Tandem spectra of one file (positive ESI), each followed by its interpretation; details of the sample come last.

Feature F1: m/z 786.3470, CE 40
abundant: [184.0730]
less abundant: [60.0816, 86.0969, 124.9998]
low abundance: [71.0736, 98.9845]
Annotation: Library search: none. Formula: undetermined. Small ions: 86.0969 C5H12N+, 60.0816 C3H10N+. The spectrum may be mixed. RT = 9.5 min

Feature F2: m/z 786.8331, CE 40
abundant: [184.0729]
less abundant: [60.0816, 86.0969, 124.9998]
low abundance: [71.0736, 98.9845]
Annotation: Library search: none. Formula: undetermined. Small ions: 86.0969 C5H12N+, 60.0816 C3H10N+. The spectrum may be mixed. RT = 9.5 min

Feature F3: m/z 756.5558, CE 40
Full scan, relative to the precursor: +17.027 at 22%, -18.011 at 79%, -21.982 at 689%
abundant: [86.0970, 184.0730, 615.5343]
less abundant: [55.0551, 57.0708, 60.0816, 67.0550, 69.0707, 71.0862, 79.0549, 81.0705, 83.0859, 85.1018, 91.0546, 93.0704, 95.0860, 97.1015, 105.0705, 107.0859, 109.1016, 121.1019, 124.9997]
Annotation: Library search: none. Formula: undetermined. Small ions: 86.0970 C5H12N+, 81.0705 C6H9+, 67.0550 C5H7+. RT = 9.6 min

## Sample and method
Source: Mus musculus
Instrument: Thermo Q Exactive Plus Orbitrap
Sample: method: positive ion mode, reversed phase C18; material: heart; time: 2 weeks post-surgery; genotype: Fgf21 floxed control (wild type); treatment: transverse aortic constriction
Study: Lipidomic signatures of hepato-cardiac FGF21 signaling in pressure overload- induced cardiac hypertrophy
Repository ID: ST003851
